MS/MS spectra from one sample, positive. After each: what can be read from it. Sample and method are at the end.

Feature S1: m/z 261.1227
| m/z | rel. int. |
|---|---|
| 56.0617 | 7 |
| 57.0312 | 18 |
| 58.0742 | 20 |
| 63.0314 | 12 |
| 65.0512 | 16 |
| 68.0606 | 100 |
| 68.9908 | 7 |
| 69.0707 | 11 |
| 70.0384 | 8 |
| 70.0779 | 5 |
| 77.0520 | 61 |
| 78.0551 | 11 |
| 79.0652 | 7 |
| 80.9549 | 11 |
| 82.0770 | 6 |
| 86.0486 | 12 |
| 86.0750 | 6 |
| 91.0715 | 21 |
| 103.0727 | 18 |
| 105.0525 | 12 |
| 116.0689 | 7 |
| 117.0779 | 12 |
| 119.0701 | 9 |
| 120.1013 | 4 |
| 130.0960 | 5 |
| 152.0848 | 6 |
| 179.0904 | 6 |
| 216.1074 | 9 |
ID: Composition C14H17N2O3+; not identified further. A better scan would help confirm this. Some main peaks are unassigned, so the spectrum may be mixed. It comes off at 61 s.

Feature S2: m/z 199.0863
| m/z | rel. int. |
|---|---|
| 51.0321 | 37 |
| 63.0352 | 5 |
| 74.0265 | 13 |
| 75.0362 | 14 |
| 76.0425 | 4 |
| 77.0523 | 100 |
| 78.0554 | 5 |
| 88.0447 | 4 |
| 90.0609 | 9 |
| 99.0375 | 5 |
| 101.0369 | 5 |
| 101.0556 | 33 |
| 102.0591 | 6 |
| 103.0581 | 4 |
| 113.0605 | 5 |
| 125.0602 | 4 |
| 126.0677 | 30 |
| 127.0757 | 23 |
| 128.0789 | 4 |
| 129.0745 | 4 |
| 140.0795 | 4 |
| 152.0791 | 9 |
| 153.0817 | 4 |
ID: Composition C12H11N2O+; not identified further. A better scan would help confirm this. Some main peaks are unassigned, so the spectrum may be mixed. It comes off at 61 s.

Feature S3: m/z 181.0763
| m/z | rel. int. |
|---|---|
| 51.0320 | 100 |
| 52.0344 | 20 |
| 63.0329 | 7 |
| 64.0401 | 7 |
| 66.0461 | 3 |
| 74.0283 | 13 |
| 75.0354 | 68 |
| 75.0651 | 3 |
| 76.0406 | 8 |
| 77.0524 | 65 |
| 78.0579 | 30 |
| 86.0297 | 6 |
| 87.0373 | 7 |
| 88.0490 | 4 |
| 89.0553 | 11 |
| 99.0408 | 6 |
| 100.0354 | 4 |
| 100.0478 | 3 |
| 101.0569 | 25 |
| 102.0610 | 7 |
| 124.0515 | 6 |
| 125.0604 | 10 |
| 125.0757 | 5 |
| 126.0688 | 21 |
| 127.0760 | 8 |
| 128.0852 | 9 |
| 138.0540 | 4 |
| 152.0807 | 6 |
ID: Composition C12H9N2+; not identified further. A better scan would help confirm this. Some main peaks are unassigned, so the spectrum may be mixed. It comes off at 61 s.

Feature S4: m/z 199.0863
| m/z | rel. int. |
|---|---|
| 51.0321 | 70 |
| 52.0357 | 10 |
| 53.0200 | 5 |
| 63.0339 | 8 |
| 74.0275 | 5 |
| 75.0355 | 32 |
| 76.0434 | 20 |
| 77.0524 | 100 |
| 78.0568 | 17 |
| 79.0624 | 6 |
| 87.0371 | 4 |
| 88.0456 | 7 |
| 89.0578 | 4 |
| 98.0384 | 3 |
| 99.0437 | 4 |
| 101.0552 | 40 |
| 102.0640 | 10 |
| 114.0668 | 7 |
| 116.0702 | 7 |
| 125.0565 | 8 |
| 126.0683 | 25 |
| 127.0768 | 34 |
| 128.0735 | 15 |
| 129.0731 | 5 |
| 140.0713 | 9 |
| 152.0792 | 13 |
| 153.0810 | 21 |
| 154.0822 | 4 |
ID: Composition C12H11N2O+; not identified further. A better scan would help confirm this. Some main peaks are unassigned, so the spectrum may be mixed. It comes off at 62 s.

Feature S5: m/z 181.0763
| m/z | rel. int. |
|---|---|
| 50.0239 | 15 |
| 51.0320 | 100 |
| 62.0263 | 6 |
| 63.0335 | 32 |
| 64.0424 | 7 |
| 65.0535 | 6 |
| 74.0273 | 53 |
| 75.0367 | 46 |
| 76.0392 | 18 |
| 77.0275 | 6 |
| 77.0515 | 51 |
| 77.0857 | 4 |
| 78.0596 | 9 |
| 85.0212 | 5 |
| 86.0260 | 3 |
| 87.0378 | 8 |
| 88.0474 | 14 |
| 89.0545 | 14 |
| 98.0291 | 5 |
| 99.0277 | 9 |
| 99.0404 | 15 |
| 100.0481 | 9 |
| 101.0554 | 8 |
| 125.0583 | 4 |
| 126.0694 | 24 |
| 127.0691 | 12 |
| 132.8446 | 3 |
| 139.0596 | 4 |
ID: Composition C12H9N2+; not identified further. A better scan would help confirm this. Some main peaks are unassigned, so the spectrum may be mixed. It comes off at 62 s.

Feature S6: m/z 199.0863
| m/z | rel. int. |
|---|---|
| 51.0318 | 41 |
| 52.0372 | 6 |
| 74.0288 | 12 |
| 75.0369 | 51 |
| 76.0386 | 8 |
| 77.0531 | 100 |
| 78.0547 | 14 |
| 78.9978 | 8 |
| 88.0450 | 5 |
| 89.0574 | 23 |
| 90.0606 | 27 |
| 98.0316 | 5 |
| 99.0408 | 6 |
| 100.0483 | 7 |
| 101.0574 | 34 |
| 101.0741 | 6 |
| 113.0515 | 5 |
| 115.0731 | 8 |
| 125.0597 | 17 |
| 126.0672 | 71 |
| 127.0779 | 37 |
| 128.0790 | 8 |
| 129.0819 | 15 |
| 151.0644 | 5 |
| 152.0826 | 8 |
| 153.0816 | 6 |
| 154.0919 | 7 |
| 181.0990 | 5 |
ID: Composition C12H11N2O+; not identified further. A better scan would help confirm this. Some main peaks are unassigned, so the spectrum may be mixed. It comes off at 62 s.

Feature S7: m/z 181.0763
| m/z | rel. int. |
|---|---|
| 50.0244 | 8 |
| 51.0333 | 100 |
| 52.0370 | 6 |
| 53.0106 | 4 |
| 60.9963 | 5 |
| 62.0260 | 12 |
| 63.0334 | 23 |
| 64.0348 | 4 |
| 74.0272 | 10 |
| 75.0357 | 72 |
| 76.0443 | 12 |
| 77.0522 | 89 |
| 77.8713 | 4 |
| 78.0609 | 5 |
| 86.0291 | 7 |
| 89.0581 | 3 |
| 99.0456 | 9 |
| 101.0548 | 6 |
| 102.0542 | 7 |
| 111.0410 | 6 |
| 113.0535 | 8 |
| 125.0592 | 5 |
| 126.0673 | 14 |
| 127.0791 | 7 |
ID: Composition C12H9N2+; not identified further. A better scan would help confirm this. Some main peaks are unassigned, so the spectrum may be mixed. It comes off at 62 s.

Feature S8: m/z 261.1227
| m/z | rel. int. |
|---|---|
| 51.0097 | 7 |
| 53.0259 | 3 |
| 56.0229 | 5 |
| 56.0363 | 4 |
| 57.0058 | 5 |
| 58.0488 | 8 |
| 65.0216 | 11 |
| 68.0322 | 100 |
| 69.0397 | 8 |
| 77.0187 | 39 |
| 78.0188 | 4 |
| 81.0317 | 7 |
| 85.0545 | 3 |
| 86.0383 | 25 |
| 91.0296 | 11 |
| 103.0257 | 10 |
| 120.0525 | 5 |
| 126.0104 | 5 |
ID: Composition C14H17N2O3+; not identified further. A better scan would help confirm this. Some main peaks are unassigned, so the spectrum may be mixed. It comes off at 63 s.

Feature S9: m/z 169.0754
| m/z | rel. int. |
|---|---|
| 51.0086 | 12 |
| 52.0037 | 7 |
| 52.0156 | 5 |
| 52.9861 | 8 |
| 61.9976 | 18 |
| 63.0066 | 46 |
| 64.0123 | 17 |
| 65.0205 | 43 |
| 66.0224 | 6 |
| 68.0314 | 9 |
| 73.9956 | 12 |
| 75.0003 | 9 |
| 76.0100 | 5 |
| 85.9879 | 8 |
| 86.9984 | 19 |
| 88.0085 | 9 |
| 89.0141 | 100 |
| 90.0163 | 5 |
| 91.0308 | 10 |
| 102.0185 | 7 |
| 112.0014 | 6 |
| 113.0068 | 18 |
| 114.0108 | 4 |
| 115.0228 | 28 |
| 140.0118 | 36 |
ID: Composition C11H9N2+; not identified further. A better scan would help confirm this. Some main peaks are unassigned, so the spectrum may be mixed. It comes off at 63 s.

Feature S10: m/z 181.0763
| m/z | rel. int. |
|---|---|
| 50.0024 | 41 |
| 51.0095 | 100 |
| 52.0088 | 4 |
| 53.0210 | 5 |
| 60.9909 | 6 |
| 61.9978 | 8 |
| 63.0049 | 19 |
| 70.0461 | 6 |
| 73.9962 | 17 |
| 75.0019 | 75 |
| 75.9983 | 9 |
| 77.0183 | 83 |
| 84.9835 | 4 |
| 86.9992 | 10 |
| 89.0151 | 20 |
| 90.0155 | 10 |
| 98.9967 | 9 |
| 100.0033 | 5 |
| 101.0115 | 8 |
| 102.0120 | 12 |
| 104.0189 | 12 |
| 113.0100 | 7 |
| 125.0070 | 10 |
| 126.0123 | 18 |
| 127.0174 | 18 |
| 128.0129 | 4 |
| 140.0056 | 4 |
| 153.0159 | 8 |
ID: Composition C12H9N2+; not identified further. A better scan would help confirm this. Some main peaks are unassigned, so the spectrum may be mixed. It comes off at 63 s.

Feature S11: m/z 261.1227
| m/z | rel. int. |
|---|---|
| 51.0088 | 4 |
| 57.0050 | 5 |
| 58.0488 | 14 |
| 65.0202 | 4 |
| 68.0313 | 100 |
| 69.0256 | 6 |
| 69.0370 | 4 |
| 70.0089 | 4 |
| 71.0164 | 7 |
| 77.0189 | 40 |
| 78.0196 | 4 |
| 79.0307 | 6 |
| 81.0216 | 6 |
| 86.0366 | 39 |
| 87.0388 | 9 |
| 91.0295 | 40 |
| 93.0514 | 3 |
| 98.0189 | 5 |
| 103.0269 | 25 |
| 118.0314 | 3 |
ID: Ion formula probably C14H17N2O3+. A better scan would help confirm this. Some main peaks are unassigned, so the spectrum may be mixed. It comes off at 63 s.

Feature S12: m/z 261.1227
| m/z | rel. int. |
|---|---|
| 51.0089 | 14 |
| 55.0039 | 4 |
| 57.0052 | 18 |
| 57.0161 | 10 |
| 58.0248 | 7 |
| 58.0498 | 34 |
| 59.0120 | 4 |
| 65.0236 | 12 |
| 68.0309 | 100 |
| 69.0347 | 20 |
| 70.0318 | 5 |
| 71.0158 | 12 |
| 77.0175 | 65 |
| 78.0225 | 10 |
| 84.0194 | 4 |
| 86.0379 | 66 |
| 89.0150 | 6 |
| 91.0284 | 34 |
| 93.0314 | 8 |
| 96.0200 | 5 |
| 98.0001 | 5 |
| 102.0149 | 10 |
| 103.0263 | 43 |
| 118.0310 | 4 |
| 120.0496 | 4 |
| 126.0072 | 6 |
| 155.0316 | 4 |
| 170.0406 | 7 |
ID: Ion formula probably C14H17N2O3+. A better scan would help confirm this. Some main peaks are unassigned, so the spectrum may be mixed. It comes off at 63 s.

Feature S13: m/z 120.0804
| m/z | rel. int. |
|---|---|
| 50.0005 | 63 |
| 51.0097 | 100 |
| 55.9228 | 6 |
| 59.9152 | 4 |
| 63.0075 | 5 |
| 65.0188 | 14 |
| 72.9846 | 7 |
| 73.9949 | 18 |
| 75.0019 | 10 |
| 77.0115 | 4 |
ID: Composition C8H10N+; not identified further. A better scan would help confirm this. Some main peaks are unassigned, so the spectrum may be mixed. It comes off at 63 s.

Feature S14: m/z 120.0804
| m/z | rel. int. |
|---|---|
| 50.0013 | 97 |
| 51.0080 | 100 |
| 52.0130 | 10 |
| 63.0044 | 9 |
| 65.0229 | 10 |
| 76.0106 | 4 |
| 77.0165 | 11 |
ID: Composition C8H10N+; not identified further. A better scan would help confirm this. Some main peaks are unassigned, so the spectrum may be mixed. It comes off at 64 s.

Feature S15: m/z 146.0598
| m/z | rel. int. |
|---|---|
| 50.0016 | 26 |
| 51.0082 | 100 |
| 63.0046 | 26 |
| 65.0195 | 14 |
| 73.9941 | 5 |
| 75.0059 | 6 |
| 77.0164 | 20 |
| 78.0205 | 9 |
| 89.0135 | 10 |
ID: Ion formula probably C9H8NO+. Some main peaks are unassigned, so the spectrum may be mixed. It comes off at 64 s.

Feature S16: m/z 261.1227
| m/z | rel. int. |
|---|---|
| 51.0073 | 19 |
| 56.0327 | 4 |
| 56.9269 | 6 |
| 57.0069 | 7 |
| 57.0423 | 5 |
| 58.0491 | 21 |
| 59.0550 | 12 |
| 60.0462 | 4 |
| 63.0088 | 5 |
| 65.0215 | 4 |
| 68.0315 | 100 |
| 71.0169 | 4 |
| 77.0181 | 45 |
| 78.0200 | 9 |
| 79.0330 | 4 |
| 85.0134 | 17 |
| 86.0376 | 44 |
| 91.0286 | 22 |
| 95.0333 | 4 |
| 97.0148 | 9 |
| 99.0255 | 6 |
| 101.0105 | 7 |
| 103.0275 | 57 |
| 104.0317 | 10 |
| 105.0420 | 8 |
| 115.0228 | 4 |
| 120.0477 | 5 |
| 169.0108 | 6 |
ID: Ion formula probably C14H17N2O3+. A better scan would help confirm this. Some main peaks are unassigned, so the spectrum may be mixed. It comes off at 64 s.

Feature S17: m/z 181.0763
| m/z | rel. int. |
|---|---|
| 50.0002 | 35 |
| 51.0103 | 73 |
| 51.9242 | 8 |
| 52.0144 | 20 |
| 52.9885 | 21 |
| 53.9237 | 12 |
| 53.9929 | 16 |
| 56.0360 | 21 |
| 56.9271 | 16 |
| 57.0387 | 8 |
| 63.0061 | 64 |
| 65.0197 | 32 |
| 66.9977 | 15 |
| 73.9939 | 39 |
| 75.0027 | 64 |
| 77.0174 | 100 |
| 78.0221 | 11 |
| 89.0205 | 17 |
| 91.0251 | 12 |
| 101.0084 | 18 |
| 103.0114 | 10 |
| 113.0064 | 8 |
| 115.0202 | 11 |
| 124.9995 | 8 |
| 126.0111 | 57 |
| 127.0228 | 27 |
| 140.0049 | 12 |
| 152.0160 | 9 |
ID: Composition C12H9N2+; not identified further. A better scan would help confirm this. Some main peaks are unassigned, so the spectrum may be mixed. It comes off at 65 s.

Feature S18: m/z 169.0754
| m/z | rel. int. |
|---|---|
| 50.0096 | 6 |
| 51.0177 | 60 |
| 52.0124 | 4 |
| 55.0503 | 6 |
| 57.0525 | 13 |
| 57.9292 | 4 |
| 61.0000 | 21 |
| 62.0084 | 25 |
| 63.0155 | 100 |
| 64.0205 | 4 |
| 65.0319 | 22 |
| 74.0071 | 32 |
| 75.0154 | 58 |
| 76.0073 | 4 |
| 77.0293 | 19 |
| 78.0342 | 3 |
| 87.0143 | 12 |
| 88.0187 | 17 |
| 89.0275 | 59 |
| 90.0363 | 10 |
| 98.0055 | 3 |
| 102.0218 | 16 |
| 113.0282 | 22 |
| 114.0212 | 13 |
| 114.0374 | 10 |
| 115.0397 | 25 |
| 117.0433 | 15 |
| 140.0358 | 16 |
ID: Composition C11H9N2+; not identified further. A better scan would help confirm this. Some main peaks are unassigned, so the spectrum may be mixed. It comes off at 65 s.

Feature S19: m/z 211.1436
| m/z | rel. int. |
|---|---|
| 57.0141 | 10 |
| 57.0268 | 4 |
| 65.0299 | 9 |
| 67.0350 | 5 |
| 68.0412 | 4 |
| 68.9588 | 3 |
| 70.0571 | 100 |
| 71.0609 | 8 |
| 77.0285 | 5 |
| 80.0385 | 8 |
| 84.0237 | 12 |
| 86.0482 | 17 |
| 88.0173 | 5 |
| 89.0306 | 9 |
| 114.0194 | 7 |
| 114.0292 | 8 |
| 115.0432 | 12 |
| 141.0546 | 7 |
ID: Ion formula probably C11H19N2O2+. A better scan would help confirm this. Some main peaks are unassigned, so the spectrum may be mixed. It comes off at 66 s.

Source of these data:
Sample origin: Antarctic bacteria
Acquired on: Agilent QTOF
Study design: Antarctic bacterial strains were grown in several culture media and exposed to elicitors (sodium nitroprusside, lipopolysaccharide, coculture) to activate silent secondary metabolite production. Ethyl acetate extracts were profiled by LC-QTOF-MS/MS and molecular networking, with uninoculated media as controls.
Treatment: lipopolysaccharide (LPS)
Medium: CGA
Data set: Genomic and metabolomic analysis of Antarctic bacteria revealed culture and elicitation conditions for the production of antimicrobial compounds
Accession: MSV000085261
